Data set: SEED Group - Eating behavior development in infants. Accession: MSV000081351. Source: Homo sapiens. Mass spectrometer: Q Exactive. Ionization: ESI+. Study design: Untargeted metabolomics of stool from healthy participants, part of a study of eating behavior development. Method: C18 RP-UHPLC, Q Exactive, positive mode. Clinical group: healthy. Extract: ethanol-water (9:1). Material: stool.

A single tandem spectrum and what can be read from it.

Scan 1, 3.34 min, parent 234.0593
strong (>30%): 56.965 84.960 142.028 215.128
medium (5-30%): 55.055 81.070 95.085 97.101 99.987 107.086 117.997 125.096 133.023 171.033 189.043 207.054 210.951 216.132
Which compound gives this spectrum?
Small ions: 107.086 C8H11+, 81.070 C6H9+, 55.055 C4H7+.
